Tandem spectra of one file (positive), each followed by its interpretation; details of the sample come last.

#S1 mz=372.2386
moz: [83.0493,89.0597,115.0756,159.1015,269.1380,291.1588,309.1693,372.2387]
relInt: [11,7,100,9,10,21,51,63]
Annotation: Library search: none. Tentative formulas, best first: C19H34NO6+, score 0.79. Under C19H34NO6+: peaks explained: 309.1693 C17H25O5+, 291.1588 C17H23O4+, 269.1380 C14H21O5+, 159.1015 C8H15O3+, 115.0756 C6H11O2+, 89.0597 C4H9O2+, 83.0493 C5H7O+. Retention time: 319 s.

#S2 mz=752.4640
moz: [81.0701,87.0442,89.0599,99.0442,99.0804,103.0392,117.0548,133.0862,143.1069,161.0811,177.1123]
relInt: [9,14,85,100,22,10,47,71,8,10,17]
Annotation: Ion C33H70NO17+, likely [M+NH4]+ of C33H66O17; structure open. Estimated probability 0.88. Retention time: 358 s.
Peaks: 81.0701 = C6H9+ | 87.0442 = C4H7O2+ | 89.0599 = C4H9O2+ | 99.0442 = C5H7O2+ | 99.0804 = C6H11O+ | 103.0392 = C4H7O3+ | 117.0548 = C5H9O3+ | 133.0862 = C6H13O3+ | 143.1069 = C8H15O2+ | 161.0811 = C7H13O4+ | 177.1123 = C8H17O4+

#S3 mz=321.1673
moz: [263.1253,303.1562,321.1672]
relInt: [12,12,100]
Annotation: Ion C16H26NaO5+, likely [M+Na]+ of C16H26O5; structure open. Estimated probability 0.94. Retention time: 375 s.
Peaks: 263.1253 = C13H20NaO4+ loss of C3H6O | 303.1562 = C16H24NaO4+ loss of H2O | 321.1672 = C16H26NaO5+ precursor

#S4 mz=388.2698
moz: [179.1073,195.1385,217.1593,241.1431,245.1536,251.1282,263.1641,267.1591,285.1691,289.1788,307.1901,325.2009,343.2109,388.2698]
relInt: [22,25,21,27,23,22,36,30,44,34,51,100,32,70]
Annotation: Best ion formula, uncertain: C20H38NO6+. Estimated probability 0.52. Retention time: 336 s.
Peaks: 179.1073 = C11H15O2+ | 195.1385 = C12H19O2+ loss of C8H19NO4 | 241.1431 = C13H21O4+ loss of C7H17NO2 | 285.1691 = C15H25O5+ loss of C5H13NO | 289.1788 = C18H25O3+ loss of C2H13NO3 | 307.1901 = C18H27O4+ loss of C2H11NO2 | 325.2009 = C18H29O5+ loss of C2H9NO | 343.2109 = C18H31O6+ loss of C2H7N | 388.2698 = C20H38NO6+ precursor

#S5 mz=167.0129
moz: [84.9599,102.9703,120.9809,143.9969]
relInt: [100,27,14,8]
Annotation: Likely inorganic or metal-containing ion. Estimated probability 0.80. Retention time: 363 s.

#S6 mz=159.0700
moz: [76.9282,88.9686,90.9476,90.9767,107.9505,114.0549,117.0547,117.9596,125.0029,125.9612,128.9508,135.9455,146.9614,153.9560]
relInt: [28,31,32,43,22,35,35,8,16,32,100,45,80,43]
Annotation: Likely inorganic or metal-containing ion. A better scan would help confirm this. Estimated probability 0.78. Retention time: 375 s.

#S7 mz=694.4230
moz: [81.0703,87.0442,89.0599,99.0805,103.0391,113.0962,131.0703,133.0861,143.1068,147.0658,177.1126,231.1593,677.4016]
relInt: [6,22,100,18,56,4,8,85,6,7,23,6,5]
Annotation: Ion C30H64NO16+, likely [M+NH4]+ of C30H60O16; structure open. Estimated probability 0.80. Retention time: 348 s.
Peaks: 81.0703 = C6H9+ | 87.0442 = C4H7O2+ | 89.0599 = C4H9O2+ | 99.0805 = C6H11O+ | 103.0391 = C4H7O3+ | 113.0962 = C7H13O+ | 131.0703 = C6H11O3+ | 133.0861 = C6H13O3+ | 143.1068 = C8H15O2+ | 147.0658 = C6H11O4+ | 177.1126 = C8H17O4+ | 231.1593 = C12H23O4+

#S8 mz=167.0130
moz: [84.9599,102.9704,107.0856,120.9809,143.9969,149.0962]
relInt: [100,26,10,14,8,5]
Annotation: Likely inorganic or metal-containing ion. Estimated probability 0.80. Retention time: 333 s.

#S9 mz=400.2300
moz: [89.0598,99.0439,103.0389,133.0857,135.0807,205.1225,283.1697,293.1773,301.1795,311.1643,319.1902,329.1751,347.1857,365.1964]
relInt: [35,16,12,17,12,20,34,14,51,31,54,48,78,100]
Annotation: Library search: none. No confident formula. By mass alone: 135.0807 C9H11O+, 133.0857 C6H13O3+, 103.0389 C4H7O3+, 99.0439 C5H7O2+, 89.0598 C4H9O2+. Retention time: 356 s.

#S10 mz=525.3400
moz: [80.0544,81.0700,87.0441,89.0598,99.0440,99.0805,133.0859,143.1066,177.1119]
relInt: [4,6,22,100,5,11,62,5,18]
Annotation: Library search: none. Tentative formulas, best first: C27H50NaO8+, score 0.25. By mass alone: 133.0859 C6H13O3+, 99.0805 C6H11O+, 89.0598 C4H9O2+, 87.0441 C4H7O2+, 81.0700 C6H9+. Retention time: 377 s.

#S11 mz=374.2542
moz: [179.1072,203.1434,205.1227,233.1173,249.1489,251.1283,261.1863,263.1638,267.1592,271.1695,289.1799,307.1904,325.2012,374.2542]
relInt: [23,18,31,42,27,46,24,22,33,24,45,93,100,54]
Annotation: Ion C19H36NO6+, likely [M+NH4]+ of C19H32O6; structure open. Estimated probability 0.87. Retention time: 325 s.
Peaks: 179.1072 = C11H15O2+ loss of C8H21NO4 | 203.1434 = C14H19O+ loss of C5H17NO5 | 205.1227 = C13H17O2+ loss of C6H19NO4 | 263.1638 = C16H23O3+ loss of C3H13NO3 | 271.1695 = C18H23O2+ loss of CH13NO4 | 289.1799 = C18H25O3+ loss of CH11NO3 | 307.1904 = C18H27O4+ loss of CH9NO2 | 325.2012 = C18H29O5+ loss of CH7NO | 374.2542 = C19H36NO6+ precursor

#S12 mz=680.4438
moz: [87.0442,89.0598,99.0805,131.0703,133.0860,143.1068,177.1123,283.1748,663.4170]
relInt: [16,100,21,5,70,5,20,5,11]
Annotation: Tentatively OCCOCCOCCOCCOCCOCCOCCCCOCCOCCOCCOCCOCCOCCOCCO or a related isomer (C30H62O15, [M+NH4]+). Likely class: Organooxygen compounds. Estimated probability 0.52. Retention time: 335 s.
Candidates for C30H62O15 [M+NH4]+, with the chance of each: CCOCCOCCOCCOCCOCCOCCOCCOCCOCCOCCOCCOCCOCCOCCO: 0.30 | OCCOCCOCCOCCOCCOCCOCCCCOCCOCCOCCOCCOCCOCCOCCO: 0.17 | something else: 0.53
Peaks: 87.0442 = C4H7O2+ | 89.0598 = C4H9O2+ | 99.0805 = C6H11O+ | 131.0703 = C6H11O3+ | 133.0860 = C6H13O3+ | 143.1068 = C8H15O2+ | 177.1123 = C8H17O4+ | 283.1748 = C12H27O7+ | 663.4170 = C30H63O15+ loss of NH3

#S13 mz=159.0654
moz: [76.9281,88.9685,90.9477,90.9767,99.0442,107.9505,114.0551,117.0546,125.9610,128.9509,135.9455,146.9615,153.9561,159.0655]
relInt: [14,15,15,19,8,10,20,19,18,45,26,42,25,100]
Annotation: Likely inorganic or metal-containing ion. Estimated probability 0.80. Retention time: 355 s.

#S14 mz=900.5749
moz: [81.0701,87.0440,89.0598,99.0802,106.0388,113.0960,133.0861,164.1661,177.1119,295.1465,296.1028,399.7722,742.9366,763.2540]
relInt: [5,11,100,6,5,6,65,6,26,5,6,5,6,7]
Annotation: Best ion formula, uncertain: C40H86NO20+. Estimated probability 0.51. Retention time: 369 s.
Peaks: 81.0701 = C6H9+ | 87.0440 = C4H7O2+ | 89.0598 = C4H9O2+ | 99.0802 = C6H11O+ | 113.0960 = C7H13O+ | 133.0861 = C6H13O3+ | 177.1119 = C8H17O4+

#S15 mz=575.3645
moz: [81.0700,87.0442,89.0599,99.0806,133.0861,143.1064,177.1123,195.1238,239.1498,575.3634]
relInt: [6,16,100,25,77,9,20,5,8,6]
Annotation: Best ion formula, uncertain: C26H55O13+. Likely class: Organooxygen compounds. Estimated probability 0.81. Retention time: 322 s.
Peaks: 81.0700 = C6H9+ | 87.0442 = C4H7O2+ | 89.0599 = C4H9O2+ | 99.0806 = C6H11O+ | 133.0861 = C6H13O3+ | 143.1064 = C8H15O2+ | 177.1123 = C8H17O4+ | 195.1238 = C8H19O5+ | 239.1498 = C10H23O6+ | 575.3634 = C26H55O13+ precursor

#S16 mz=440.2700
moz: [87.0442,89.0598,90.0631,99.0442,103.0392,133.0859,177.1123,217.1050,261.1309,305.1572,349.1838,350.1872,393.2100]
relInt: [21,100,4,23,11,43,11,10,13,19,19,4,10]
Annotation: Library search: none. No confident formula. By mass alone: 133.0859 C6H13O3+, 103.0392 C4H7O3+, 99.0442 C5H7O2+, 89.0598 C4H9O2+, 87.0442 C4H7O2+. Retention time: 363 s.

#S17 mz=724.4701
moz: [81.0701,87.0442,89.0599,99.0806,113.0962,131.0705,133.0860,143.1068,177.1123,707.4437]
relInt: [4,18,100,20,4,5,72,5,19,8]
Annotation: Best ion formula, uncertain: C32H70NO16+. Estimated probability 0.59. Retention time: 342 s.
Candidates for C32H66O16 [M+NH4]+, with the chance of each: OCCOCCOCCOCCOCCOCCOCCOCCCCOCCOCCOCCOCCOCCOCCOCCO (in silico): 0.11 | CCOCCOCCOCCOCCOCCOCCOCCOCCOCCOCCOCCOCCOCCOCCOCCO: 0.04 | something else: 0.85
Peaks: 81.0701 = C6H9+ | 87.0442 = C4H7O2+ | 89.0599 = C4H9O2+ | 99.0806 = C6H11O+ | 113.0962 = C7H13O+ | 131.0705 = C6H11O3+ | 133.0860 = C6H13O3+ | 143.1068 = C8H15O2+ | 177.1123 = C8H17O4+ | 707.4437 = C32H67O16+ loss of NH3

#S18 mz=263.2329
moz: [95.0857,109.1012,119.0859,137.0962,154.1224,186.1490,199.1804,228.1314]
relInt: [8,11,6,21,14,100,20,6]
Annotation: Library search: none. Tentative formulas, best first: C13H31N2O3+, score 0.52. The first would be C13H30N2O3 as [M+H]+. Under C13H31N2O3+: fragments: 199.1804 C11H23N2O+, 186.1490 C10H20NO2+, 137.0962 C9H13O+, 119.0859 C9H11+, 109.1012 C8H13+, 95.0857 C7H11+. Retention time: 348 s.

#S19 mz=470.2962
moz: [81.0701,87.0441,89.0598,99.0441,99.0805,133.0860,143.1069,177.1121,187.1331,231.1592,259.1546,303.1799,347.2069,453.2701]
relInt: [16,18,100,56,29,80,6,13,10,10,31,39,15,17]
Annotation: Ion C21H44NO10+, likely [M+NH4]+ of C21H40O10; structure open. Estimated probability 0.90. Retention time: 379 s.
Peaks: 81.0701 = C6H9+ | 87.0441 = C4H7O2+ | 89.0598 = C4H9O2+ | 99.0441 = C5H7O2+ | 99.0805 = C6H11O+ | 133.0860 = C6H13O3+ | 143.1069 = C8H15O2+ | 177.1121 = C8H17O4+ | 187.1331 = C10H19O3+ | 231.1592 = C12H23O4+ | 453.2701 = C21H41O10+ loss of NH3

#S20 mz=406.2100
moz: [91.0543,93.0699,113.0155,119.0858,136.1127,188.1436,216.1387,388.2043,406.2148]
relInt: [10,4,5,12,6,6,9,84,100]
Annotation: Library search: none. No confident formula. By mass alone: 136.1127 C9H14N+, 119.0858 C9H11+, 91.0543 C7H7+. Retention time: 331 s.

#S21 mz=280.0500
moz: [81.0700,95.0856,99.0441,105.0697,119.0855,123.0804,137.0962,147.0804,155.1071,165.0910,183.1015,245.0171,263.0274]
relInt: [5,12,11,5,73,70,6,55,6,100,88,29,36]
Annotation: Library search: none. Tentative formulas, best first: C10H16ClNO4P+, score 0.08. By mass alone: 123.0804 C8H11O+, 119.0855 C9H11+, 105.0697 C8H9+, 99.0441 C5H7O2+, 95.0856 C7H11+, 81.0700 C6H9+. Retention time: 380 s.

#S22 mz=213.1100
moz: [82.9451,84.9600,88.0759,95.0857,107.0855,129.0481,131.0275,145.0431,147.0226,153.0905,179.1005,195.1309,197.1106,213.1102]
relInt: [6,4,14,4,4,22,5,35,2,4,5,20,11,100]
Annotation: Best ion formula, uncertain: C9H18NaO4+. This spectrum alone may not be enough to confirm it. Retention time: 335 s.

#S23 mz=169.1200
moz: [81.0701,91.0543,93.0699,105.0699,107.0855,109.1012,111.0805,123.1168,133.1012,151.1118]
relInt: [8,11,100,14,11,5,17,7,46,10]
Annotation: Ion C10H17O2+, likely [M+H]+ of C10H16O2; structure open. Estimated probability 0.78. Retention time: 360 s.
Peaks: 81.0701 = C6H9+ loss of C4H8O2 | 91.0543 = C7H7+ loss of C3H10O2 | 93.0699 = C7H9+ loss of C3H8O2 | 105.0699 = C8H9+ loss of C2H8O2 | 107.0855 = C8H11+ loss of C2H6O2 | 109.1012 = C8H13+ loss of C2H4O2 | 111.0805 = C7H11O+ loss of C3H6O | 123.1168 = C9H15+ loss of CH2O2 | 133.1012 = C10H13+ loss of 2 H2O | 151.1118 = C10H15O+ loss of H2O

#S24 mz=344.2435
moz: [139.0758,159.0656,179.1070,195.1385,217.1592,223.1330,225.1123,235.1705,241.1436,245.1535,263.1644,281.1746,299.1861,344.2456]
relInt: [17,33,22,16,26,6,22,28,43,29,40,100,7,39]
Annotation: Ion C18H34NO5+, likely [M+NH4]+ of C18H30O5; structure open. Estimated probability 0.85. Retention time: 375 s.
Peaks: 139.0758 = C8H11O2+ | 159.0656 = C7H11O4+ loss of C11H23NO | 179.1070 = C11H15O2+ loss of C7H19NO3 | 195.1385 = C12H19O2+ loss of C6H15NO3 | 217.1592 = C15H21O+ loss of C3H13NO4 | 241.1436 = C13H21O4+ loss of C5H13NO | 245.1535 = C16H21O2+ loss of C2H13NO3 | 263.1644 = C16H23O3+ loss of C2H11NO2 | 281.1746 = C16H25O4+ loss of C2H9NO | 299.1861 = C16H27O5+ loss of C2H7N | 344.2456 = C18H34NO5+ precursor

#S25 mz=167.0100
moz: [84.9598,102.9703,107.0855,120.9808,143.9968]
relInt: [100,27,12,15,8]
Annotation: Reads as calcium adduct ion (CaC3H8N2O2Na+). Estimated probability 0.86. Retention time: 368 s.

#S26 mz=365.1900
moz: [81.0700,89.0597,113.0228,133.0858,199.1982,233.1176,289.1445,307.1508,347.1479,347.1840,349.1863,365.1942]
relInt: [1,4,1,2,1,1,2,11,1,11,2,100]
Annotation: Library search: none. No confident formula. By mass alone: 133.0858 C6H13O3+, 113.0228 C5H5O3+, 89.0597 C4H9O2+, 81.0700 C6H9+. Retention time: 344 s.

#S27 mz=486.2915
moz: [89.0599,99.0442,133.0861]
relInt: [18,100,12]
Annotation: [M+NH4]+ of C21H40O11; best candidate, uncertain: C=CC(=O)OCCOCCOCCOCCOCCOCCOCCOCCOCCO. Likely class: Carboxylic acids and derivatives. Estimated probability 0.66. Retention time: 320 s.
Candidates for C21H40O11 [M+NH4]+, with the chance of each: C=CC(=O)OCCOCCOCCOCCOCCOCCOCCOCCOCCO: 0.66 | COC=C(C)C(=O)OCCOCCOCCOCCOCCOCCOCCOCCO: 0.06 | something else: 0.28
Peaks: 89.0599 = C4H9O2+ | 99.0442 = C5H7O2+ | 133.0861 = C6H13O3+

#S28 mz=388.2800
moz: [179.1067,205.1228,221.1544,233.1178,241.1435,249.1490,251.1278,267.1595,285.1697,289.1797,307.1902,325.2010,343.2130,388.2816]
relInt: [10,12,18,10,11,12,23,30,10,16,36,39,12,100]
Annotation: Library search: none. No confident formula. Retention time: 327 s.

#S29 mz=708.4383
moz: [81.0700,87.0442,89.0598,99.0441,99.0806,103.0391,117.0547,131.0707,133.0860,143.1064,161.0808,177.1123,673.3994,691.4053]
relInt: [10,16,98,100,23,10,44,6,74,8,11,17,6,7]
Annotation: Ion C31H66NO16+, likely [M+NH4]+ of C31H62O16; structure open. Estimated probability 0.88. Retention time: 353 s.
Peaks: 81.0700 = C6H9+ | 87.0442 = C4H7O2+ | 89.0598 = C4H9O2+ | 99.0441 = C5H7O2+ | 99.0806 = C6H11O+ | 103.0391 = C4H7O3+ | 117.0547 = C5H9O3+ | 131.0707 = C6H11O3+ | 133.0860 = C6H13O3+ | 143.1064 = C8H15O2+ | 161.0808 = C7H13O4+ | 177.1123 = C8H17O4+ | 673.3994 = C31H61O15+ loss of H2O + NH3

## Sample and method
Source given for the study: environmental samples
MS platform: Q Exactive
Preparation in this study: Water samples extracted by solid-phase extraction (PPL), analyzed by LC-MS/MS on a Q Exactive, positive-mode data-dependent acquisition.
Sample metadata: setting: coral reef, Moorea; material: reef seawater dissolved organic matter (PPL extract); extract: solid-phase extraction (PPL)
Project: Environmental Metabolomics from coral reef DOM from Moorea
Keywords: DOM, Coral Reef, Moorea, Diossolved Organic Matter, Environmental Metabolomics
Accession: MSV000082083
